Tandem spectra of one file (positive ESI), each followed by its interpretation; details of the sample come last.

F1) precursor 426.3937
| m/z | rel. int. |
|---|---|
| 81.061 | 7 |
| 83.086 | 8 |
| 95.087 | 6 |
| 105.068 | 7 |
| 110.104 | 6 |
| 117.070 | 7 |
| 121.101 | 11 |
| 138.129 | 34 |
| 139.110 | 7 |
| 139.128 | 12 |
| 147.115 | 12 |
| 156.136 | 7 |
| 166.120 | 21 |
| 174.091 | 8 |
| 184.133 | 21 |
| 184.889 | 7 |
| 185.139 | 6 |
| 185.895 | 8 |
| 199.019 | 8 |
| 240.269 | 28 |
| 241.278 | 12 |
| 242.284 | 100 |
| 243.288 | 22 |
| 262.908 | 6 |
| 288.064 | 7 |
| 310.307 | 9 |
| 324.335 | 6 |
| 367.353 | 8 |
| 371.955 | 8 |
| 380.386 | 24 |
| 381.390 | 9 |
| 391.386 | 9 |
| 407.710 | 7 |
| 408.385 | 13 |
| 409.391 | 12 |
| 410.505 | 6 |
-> Composition C26H52NO3+; not identified further. This scan alone may not settle the call. tR 538 s.
Peak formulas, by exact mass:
  408.385 = C26H50NO2+ (loss of H2O)
  242.284 = C16H36N+
  240.269 = C16H34N+
  184.133 = C10H18NO2+
  121.101 = C9H13+
  117.070 = C9H9+
  83.086 = C6H11+

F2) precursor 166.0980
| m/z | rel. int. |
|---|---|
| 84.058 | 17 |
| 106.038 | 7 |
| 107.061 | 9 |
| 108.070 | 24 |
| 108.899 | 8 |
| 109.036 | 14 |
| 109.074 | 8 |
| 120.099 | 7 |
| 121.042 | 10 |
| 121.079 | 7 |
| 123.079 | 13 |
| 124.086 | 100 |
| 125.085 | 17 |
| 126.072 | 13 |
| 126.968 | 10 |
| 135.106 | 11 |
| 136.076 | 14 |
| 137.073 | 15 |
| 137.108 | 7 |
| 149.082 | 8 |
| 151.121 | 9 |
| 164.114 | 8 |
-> Tentative composition C8H12N3O+. This scan alone may not settle the call. tR 542 s.

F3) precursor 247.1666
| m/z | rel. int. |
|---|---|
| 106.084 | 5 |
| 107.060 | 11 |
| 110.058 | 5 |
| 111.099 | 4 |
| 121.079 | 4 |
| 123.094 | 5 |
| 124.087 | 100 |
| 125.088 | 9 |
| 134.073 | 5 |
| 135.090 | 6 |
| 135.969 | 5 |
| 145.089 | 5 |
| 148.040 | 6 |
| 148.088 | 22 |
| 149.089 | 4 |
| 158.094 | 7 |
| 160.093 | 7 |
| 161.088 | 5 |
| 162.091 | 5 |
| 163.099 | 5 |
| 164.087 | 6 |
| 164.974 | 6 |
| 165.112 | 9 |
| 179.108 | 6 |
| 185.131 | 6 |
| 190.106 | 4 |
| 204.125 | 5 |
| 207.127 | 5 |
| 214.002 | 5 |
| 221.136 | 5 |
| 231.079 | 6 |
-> Composition C12H19N6+; not identified further. This scan alone may not settle the call. tR 547 s.
Peak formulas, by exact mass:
  204.125 = C10H14N5+ (loss of C2H5N)
  124.087 = C6H10N3+
  107.060 = C6H7N2+

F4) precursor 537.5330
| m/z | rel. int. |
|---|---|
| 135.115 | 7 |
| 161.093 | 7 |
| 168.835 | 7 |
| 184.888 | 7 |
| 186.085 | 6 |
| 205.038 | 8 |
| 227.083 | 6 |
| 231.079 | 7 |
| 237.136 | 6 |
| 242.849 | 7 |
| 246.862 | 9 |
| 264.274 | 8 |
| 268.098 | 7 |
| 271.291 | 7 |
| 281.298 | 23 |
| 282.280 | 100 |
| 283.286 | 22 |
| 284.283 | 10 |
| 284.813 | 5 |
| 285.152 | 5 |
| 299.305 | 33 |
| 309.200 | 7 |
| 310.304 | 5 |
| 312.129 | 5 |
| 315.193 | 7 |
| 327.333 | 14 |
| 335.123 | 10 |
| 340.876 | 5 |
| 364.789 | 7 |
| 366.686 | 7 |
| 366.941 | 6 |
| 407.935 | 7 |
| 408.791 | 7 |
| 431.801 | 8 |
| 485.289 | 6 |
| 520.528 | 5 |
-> C34H69N2O2+; most likely C34H68N2O2 as [M+H]+. No structure assigned. This scan alone may not settle the call. tR 551 s.
Possible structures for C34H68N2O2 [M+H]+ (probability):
  N-[2-(hexadecanoylamino)ethyl]hexadecanamide, CCCCCCCCCCCCCCCC(=O)NCCNC(=O)CCCCCCCCCCCCCCC: 0.33
  2-hexyl-N-[2-(2-hexyldecanoylamino)ethyl]decanamide, CCCCCCCCC(CCCCCC)C(=O)NCCNC(=O)C(CCCCCC)CCCCCCCC: 0.04
  something else: 0.63
Peak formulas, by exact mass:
  299.305 = C18H39N2O+
  282.280 = C18H36NO+

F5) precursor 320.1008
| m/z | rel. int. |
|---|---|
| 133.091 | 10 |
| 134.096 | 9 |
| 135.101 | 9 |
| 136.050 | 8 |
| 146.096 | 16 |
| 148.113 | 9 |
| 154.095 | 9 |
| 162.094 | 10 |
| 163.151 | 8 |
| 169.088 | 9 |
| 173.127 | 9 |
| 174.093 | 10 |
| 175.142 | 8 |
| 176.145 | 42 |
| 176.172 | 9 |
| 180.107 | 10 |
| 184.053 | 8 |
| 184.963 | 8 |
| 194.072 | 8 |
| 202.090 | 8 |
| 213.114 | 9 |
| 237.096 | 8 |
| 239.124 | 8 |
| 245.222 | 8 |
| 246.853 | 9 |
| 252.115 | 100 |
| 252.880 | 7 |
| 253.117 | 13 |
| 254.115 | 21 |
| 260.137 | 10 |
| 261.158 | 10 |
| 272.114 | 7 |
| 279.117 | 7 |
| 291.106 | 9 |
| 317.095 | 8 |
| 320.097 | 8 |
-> Low-mass fragments fit 146.096 C10H12N+, 135.101 C6H15O3+. No confident formula. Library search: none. tR 564 s.

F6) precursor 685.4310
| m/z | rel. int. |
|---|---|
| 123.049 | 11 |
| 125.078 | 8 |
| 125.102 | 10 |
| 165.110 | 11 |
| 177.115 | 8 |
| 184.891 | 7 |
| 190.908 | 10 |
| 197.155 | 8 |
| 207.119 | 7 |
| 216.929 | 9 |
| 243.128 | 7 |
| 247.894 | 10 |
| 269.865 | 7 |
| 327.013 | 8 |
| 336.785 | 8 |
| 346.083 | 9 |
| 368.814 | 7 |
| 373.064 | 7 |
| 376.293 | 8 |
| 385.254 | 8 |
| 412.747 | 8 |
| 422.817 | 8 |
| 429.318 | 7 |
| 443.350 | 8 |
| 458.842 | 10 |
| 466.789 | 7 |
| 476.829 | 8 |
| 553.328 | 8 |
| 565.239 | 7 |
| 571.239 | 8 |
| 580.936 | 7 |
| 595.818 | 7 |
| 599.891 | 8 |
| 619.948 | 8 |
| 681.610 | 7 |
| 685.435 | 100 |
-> Tentative composition C42H63NaO4P+. This ion alone may not settle the call. tR 567 s.

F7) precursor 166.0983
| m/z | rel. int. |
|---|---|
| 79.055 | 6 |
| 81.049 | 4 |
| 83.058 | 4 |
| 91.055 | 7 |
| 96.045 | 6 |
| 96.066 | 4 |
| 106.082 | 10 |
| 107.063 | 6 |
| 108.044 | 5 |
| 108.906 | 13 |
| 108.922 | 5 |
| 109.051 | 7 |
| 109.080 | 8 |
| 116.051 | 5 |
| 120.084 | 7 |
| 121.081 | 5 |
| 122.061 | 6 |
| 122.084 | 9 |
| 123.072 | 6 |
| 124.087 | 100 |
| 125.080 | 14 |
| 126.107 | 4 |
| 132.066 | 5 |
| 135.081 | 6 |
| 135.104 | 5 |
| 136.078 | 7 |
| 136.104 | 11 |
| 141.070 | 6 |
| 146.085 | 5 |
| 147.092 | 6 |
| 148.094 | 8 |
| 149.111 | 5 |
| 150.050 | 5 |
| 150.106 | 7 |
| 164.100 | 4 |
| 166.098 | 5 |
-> C8H12N3O+; most likely C8H11N3O as [M+H]+. No structure assigned. This scan alone may not settle the call. tR 573 s.
Peak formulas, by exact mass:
  166.098 = C8H12N3O+ (precursor)
  124.087 = C6H10N3+ (loss of C2H2O)
  108.044 = C6H6NO+ (loss of C2H6N2)
  96.045 = C5H6NO+ (loss of C3H6N2)
  79.055 = C6H7+ (loss of C2H5N3O)

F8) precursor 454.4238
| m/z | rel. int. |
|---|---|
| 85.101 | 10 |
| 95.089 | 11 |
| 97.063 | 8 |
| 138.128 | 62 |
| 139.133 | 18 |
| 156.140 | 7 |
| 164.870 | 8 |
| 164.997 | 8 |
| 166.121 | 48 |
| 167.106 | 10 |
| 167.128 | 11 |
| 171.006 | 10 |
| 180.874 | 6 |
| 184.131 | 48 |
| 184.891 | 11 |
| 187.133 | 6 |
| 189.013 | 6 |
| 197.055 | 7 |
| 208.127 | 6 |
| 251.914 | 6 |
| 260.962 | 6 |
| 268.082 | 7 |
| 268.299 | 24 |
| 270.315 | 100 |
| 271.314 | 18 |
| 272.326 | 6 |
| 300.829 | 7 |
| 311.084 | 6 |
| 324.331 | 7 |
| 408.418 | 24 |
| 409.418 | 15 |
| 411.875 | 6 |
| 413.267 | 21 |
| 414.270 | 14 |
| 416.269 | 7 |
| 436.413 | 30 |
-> Composition C28H56NO3+; not identified further. This scan alone may not settle the call. tR 575 s.

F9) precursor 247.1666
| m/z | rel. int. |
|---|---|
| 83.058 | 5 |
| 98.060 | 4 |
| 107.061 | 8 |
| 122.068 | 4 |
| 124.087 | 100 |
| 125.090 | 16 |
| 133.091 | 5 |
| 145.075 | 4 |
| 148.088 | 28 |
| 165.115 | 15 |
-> Composition C12H19N6+; not identified further. This scan alone may not settle the call. tR 578 s.
Peak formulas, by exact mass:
  148.088 = C8H10N3+ (loss of C4H9N3)
  124.087 = C6H10N3+
  107.061 = C6H7N2+

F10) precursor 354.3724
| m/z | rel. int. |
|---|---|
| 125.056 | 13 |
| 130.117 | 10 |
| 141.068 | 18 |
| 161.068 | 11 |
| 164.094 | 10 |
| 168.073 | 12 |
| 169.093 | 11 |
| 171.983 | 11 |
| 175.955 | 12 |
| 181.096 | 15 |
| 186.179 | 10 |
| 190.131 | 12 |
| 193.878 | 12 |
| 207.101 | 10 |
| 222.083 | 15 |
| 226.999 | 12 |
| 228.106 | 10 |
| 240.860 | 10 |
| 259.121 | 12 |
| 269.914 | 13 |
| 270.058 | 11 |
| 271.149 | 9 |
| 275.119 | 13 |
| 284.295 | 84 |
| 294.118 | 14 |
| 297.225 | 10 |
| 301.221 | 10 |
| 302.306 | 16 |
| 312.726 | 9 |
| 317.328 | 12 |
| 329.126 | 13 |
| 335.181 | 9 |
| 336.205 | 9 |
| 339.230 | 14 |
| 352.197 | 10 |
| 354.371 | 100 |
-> Tentative composition C23H48NO+. Much of the strong signal is not assigned to this ion. tR 597 s.

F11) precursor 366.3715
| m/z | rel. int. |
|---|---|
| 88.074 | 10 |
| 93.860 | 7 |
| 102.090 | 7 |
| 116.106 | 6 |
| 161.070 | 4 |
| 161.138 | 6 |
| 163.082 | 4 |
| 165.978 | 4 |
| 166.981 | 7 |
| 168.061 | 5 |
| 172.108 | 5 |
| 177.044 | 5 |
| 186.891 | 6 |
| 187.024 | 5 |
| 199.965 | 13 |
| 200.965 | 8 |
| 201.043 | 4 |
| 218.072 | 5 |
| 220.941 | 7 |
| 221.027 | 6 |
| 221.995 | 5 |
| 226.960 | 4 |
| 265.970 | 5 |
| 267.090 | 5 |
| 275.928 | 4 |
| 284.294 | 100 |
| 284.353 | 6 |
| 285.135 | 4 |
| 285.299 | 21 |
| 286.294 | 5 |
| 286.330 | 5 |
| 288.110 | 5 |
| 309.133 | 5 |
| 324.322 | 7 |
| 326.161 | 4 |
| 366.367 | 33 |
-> Tentative composition C24H48NO+. tR 604 s.
Peak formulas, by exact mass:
  284.294 = C18H38NO+ (loss of C6H10)
  116.106 = C6H14NO+

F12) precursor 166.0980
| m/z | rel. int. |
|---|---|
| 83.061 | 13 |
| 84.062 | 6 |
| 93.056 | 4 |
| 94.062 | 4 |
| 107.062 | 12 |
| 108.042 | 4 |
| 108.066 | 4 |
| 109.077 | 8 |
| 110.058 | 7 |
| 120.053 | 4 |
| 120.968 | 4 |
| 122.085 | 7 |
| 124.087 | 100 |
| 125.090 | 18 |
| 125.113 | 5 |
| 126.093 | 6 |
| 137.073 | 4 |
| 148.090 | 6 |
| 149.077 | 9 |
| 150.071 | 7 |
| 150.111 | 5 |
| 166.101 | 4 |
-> C8H12N3O+; most likely C8H11N3O as [M+H]+. No structure assigned. This scan alone may not settle the call. tR 605 s.
Possible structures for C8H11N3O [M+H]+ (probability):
  CC(=O)Nc1cc(C)cc(N)n1 (in silico): 0.04
  CC(=O)Nc1ccc(C)c(N)n1 (in silico): 0.04
  CC(=O)Nc1nc(N)ccc1C (in silico): 0.04
  something else: 0.88
Peak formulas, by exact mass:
  124.087 = C6H10N3+ (loss of C2H2O)
  83.061 = C4H7N2+ (loss of C4H5NO)

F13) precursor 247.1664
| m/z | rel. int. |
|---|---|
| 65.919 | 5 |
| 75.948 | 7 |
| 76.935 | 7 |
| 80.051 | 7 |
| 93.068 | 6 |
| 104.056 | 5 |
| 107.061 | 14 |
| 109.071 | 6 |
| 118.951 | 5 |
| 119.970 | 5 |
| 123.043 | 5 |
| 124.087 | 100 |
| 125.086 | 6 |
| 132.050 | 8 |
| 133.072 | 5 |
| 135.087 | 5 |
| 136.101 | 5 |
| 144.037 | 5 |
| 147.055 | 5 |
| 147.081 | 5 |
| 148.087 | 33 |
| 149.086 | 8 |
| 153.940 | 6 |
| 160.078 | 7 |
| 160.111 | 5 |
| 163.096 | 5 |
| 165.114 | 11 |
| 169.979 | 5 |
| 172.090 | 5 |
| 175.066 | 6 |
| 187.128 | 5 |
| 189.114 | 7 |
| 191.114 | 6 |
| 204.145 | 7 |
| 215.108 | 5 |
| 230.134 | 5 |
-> Tentative composition C12H19N6+. This scan alone may not settle the call. tR 611 s.
Peak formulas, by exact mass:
  189.114 = C10H13N4+ (loss of C2H6N2)
  165.114 = C8H13N4+ (loss of C4H6N2)
  148.087 = C8H10N3+ (loss of C4H9N3)
  124.087 = C6H10N3+
  107.061 = C6H7N2+

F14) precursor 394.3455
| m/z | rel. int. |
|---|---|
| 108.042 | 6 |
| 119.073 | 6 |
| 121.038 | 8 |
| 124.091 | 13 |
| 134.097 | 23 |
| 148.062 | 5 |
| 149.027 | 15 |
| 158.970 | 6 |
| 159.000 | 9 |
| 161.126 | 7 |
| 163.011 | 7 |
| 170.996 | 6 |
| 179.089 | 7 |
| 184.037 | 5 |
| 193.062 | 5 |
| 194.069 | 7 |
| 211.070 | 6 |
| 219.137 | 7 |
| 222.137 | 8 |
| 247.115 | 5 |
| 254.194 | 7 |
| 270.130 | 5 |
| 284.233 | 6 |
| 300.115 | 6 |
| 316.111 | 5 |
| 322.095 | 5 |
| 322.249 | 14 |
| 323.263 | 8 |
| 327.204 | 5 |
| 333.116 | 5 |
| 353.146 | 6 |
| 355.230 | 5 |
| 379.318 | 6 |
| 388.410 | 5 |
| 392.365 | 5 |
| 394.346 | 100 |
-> Composition C28H44N+; not identified further. This scan alone may not settle the call. tR 620 s.

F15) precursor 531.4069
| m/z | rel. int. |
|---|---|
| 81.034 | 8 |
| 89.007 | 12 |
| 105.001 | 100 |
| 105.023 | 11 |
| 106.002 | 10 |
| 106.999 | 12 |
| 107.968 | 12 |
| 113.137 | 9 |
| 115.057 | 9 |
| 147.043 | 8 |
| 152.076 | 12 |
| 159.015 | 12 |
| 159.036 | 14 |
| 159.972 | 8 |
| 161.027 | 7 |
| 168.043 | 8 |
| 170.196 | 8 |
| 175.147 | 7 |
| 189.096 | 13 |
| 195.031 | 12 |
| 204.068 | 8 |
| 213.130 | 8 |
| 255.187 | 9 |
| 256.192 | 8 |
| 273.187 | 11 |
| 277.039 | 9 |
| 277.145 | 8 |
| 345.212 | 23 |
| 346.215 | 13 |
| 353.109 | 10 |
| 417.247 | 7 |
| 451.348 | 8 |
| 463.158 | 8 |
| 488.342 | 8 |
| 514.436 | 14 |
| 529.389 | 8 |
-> Composition C30H59O5S+; not identified further. This scan alone may not settle the call. tR 631 s.

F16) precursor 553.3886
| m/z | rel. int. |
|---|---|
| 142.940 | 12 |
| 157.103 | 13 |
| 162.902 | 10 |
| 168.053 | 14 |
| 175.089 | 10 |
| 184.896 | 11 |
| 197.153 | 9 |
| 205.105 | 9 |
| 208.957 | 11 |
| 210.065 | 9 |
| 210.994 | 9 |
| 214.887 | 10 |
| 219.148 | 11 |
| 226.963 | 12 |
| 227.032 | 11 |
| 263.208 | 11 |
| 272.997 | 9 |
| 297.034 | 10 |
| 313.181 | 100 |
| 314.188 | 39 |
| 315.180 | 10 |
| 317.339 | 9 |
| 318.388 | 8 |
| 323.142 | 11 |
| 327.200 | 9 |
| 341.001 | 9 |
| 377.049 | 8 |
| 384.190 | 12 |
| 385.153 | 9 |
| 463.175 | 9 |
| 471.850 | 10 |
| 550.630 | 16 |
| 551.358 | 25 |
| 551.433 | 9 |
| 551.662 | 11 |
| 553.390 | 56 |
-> Tentative composition C35H53O5+. tR 632 s.

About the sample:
Sample origin: Rattus norvegicus
Instrument: maXis
Material: feces
Method: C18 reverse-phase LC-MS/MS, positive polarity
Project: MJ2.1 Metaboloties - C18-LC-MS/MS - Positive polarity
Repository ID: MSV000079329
